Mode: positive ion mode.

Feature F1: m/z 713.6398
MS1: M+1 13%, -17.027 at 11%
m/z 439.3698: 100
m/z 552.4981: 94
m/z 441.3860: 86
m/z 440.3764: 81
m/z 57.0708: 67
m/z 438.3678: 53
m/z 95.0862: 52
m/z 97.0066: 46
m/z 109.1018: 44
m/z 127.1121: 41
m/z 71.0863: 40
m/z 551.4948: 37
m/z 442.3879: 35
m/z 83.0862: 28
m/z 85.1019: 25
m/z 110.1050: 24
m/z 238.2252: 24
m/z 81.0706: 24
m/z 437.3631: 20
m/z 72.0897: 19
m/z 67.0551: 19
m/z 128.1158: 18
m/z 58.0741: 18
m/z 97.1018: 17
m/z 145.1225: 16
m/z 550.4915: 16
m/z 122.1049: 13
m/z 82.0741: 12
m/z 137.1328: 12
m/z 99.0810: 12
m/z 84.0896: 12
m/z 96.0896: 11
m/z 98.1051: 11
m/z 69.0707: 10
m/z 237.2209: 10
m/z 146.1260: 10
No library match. Formula: undetermined. Low-mass fragments fit 137.1328 C10H17+, 109.1018 C8H13+, 99.0810 C6H11O+, 97.1018 C7H13+, 95.0862 C7H11+, 85.1019 C6H13+, 83.0862 C6H11+, 81.0706 C6H9+, 71.0863 C5H11+, 69.0707 C5H9+, 67.0551 C5H7+, 57.0708 C4H9+. RT 16.2 min. CE 27.5.

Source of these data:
Sample origin: Homo sapiens
MS platform: Thermo Q Exactive Orbitrap
Time: day 12
Strain: TERT-hWA
Treatment: adipogenic differentiation cocktail
Method: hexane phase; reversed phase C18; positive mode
Extract: hexane phase
Material: Adipocyte spheroids
Data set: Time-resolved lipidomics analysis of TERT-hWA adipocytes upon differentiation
